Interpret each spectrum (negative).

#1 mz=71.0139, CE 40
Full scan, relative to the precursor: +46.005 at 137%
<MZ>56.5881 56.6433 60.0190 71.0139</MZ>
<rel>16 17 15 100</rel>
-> Composition C3H3O2-; not identified further. This ion alone may not settle the call. Retention time: 2.4 min.

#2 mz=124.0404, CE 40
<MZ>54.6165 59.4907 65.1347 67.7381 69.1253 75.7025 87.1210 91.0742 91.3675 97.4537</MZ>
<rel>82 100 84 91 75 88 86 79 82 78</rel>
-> Composition C6H6NO2-; not identified further. Much of the strong signal is not assigned to this ion. Retention time: 2.8 min.

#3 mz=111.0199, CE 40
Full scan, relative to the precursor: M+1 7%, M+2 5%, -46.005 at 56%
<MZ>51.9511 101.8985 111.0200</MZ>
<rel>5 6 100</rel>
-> Best ion formula, uncertain: C4H3N2O2-. This scan alone may not settle the call. Retention time: 2.3 min.

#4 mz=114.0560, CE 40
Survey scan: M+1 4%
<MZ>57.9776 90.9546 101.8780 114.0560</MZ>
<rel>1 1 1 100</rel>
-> Best ion formula, uncertain: C5H8NO2-. Retention time: 2.3 min.

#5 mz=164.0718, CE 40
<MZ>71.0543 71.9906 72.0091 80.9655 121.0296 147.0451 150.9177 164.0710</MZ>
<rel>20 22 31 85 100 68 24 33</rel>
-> [M-H]- of C9H11NO2; probably Phenylalanine, NC(Cc1ccccc1)C(=O)O or a near isomer. Confidence 0.84. Retention time: 2.4 min.
Peak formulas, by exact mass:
- 72.0091 = C2H2NO2- loss of C7H8
- 121.0296 = C7H5O2- loss of C2H5N
- 147.0451 = C9H7O2- loss of NH3
- 164.0710 = C9H10NO2- precursor
Chance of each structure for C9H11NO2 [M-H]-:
- Phenylalanine, NC(Cc1ccccc1)C(=O)O (0.45)
- other (0.55)

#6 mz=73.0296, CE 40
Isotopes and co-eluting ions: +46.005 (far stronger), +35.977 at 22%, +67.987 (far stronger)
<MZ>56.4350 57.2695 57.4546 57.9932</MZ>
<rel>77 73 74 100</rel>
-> Composition C3H5O2-; not identified further. May be an in-source fragment. Much of the strong signal is not assigned to this ion. Retention time: 3.1 min.

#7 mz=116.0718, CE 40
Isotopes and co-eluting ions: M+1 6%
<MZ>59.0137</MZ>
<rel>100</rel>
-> Composition C5H10NO2-; not identified further. Confidence 1.00. Retention time: 2.4 min.
Peak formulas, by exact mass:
- 59.0137 = C2H3O2- loss of C3H7N

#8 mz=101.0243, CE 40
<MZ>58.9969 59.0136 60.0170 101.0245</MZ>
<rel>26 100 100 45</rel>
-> Composition C4H5O3-; not identified further. The spectrum may be mixed. Retention time: 1.8 min.

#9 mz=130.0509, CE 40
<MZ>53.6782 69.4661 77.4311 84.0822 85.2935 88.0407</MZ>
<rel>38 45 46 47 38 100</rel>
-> Composition C5H8NO3-; not identified further. Retention time: 3.0 min.

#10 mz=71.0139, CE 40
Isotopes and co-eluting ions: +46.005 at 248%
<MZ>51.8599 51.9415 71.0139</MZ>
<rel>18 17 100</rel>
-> Composition C3H3O2-; not identified further. May be an in-source fragment. Retention time: 3.2 min.

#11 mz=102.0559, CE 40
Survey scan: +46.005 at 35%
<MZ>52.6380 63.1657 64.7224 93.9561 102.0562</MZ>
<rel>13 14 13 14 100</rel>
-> Composition C4H8NO2-; not identified further. This scan alone may not settle the call. Retention time: 3.2 min.

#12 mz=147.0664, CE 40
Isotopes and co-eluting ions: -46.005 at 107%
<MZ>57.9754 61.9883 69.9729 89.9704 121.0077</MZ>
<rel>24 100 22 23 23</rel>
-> Composition C6H11O4-; not identified further. Much of the strong signal is not assigned to this ion. Retention time: 3.2 min.

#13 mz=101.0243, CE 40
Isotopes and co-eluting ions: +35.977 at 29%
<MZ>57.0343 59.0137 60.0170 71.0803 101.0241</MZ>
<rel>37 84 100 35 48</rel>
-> Composition C4H5O3-; not identified further. This scan alone may not settle the call. Retention time: 2.6 min.

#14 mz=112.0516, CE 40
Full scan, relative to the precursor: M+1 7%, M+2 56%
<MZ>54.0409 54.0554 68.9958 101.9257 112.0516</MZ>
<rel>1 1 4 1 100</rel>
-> Best ion formula, uncertain: C4H6N3O-. Retention time: 1.9 min.

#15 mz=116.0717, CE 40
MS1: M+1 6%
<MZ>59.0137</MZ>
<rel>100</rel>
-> Composition C5H10NO2-; not identified further. Confidence 1.00. Retention time: 3.3 min.
Peak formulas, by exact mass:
- 59.0137 = C2H3O2- loss of C3H7N

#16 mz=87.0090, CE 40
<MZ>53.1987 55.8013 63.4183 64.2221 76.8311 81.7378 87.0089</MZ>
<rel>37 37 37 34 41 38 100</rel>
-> Best ion formula, uncertain: C3H3O3-. May be an in-source fragment. Much of the strong signal is not assigned to this ion. Retention time: 3.1 min.

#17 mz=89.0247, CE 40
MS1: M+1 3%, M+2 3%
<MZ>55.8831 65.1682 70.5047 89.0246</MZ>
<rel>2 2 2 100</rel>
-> Composition C3H5O3-; not identified further. This scan alone may not settle the call. Retention time: 3.1 min.

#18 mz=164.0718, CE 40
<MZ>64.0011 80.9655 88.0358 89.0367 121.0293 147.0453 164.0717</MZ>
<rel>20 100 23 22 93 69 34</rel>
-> Ion C9H10NO2-, likely [M-H]- of C9H11NO2; structure open. Retention time: 1.9 min.

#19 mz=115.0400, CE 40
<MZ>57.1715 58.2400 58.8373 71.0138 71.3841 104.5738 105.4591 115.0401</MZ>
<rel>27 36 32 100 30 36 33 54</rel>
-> Composition C5H7O3-; not identified further. This scan alone may not settle the call. The spectrum may be mixed. Retention time: 2.6 min.

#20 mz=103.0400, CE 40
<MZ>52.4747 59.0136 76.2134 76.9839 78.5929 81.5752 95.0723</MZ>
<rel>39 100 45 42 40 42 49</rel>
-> Composition C4H7O3-; not identified further. Much of the strong signal is not assigned to this ion. Retention time: 1.9 min.

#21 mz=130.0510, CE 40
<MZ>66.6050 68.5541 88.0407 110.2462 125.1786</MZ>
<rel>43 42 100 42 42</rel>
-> Composition C5H8NO3-; not identified further. This scan alone may not settle the call. The spectrum may be mixed. Retention time: 1.9 min.

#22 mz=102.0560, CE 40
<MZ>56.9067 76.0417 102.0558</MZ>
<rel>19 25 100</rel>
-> Composition C4H8NO2-; not identified further. This scan alone may not settle the call. The spectrum may be mixed. Retention time: 2.4 min.

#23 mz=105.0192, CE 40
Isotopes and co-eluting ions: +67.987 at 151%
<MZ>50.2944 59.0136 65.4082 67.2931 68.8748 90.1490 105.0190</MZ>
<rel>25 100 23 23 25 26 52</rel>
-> Composition C3H5O4-; not identified further. This scan alone may not settle the call. Retention time: 3.1 min.

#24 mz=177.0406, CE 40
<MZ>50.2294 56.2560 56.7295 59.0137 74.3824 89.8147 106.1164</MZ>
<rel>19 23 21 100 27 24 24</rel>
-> Composition C6H9O6-; not identified further. This scan alone may not settle the call. Retention time: 3.0 min.

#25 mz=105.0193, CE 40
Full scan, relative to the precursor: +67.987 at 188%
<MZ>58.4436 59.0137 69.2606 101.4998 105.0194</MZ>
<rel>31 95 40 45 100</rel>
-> Composition C3H5O4-; not identified further. This scan alone may not settle the call. Retention time: 1.8 min.

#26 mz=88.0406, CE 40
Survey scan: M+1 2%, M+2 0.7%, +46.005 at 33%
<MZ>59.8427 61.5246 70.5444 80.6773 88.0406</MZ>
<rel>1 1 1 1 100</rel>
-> Best ion formula, uncertain: C3H6NO2-. May be an in-source fragment. Retention time: 2.3 min.

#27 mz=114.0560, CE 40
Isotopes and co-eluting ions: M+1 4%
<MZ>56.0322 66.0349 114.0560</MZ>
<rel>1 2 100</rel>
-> Ion C5H8NO2-, likely [M-H]- of C5H9NO2; structure open. This scan alone may not settle the call. Confidence 0.87. Retention time: 1.9 min.
Peak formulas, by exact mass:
- 66.0349 = C4H4N- loss of CH4O2
- 114.0560 = C5H8NO2- precursor
Chance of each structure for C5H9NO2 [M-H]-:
- Proline, O=C(O)C1CCCN1 (0.34)
- 4-hydroxy-2-methylpyrrolidin-3-one, CC1NCC(O)C1=O (0.03)
- other (0.63)

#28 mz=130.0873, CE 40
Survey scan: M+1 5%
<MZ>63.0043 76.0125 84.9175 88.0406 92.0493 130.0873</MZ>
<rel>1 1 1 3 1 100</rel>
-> Composition C6H12NO2-; not identified further. Retention time: 3.2 min.

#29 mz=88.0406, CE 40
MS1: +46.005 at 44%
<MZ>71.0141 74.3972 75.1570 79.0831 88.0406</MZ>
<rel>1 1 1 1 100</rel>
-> Composition C3H6NO2-; not identified further. May be an in-source fragment. Retention time: 3.1 min.

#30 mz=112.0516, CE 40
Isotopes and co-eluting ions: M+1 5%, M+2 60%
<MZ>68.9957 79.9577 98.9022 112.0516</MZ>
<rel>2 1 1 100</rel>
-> Best ion formula, uncertain: C4H6N3O-. Retention time: 2.7 min.

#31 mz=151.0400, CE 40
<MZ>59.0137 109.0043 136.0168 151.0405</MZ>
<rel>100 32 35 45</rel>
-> [M-H]- of C8H8O3; a weak lead is Vanillin, COc1cc(C=O)ccc1O or something close to it. Confidence 0.50. The spectrum may be mixed. Retention time: 3.1 min.
Peak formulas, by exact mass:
- 59.0137 = C2H3O2- loss of C6H4O
- 136.0168 = C7H4O3-•
- 151.0405 = C8H7O3- precursor
Chance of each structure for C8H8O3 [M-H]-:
- Vanillin, COc1cc(C=O)ccc1O (0.34)
- 3,4-Methylenedioxyanisole, COc1ccc2c(c1)OCO2 (0.11)
- 3-Methoxytropolone, COc1ccccc(O)c1=O (0.10)
- COc1c(C)c(O)cc2c1O2 (0.07)
- Ortho-Vanillin, COc1cccc(C=O)c1O (0.06)
- other (0.32)

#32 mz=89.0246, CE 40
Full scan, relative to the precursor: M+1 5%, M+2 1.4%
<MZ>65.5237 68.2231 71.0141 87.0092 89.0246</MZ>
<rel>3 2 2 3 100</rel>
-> Best ion formula, uncertain: C3H5O3-. This scan alone may not settle the call. Retention time: 2.7 min.

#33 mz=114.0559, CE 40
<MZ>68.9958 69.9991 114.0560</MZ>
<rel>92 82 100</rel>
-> Composition C5H8NO2-; not identified further. This scan alone may not settle the call. Much of the strong signal is not assigned to this ion. The spectrum may be mixed. Retention time: 3.3 min.

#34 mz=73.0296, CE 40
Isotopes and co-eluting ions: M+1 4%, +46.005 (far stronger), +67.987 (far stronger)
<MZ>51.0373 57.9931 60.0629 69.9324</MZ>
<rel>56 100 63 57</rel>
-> Composition C3H5O2-; not identified further. May be an in-source fragment. Much of the strong signal is not assigned to this ion. Retention time: 2.7 min.

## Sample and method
Sample origin: Homo sapiens
Instrument: Thermo Q Exactive Plus Orbitrap
Material: peripheral blood myeloid cells
Clinical group: glioblastoma
Sample: treatment: PBMC; chromatography: HILIC; Water''s Xbridge amide (100 x 3mm, 3.5 um)
Data set: Title: Myeloid cell-derived creatine in the hypoxic niche promotes glioblastoma growth
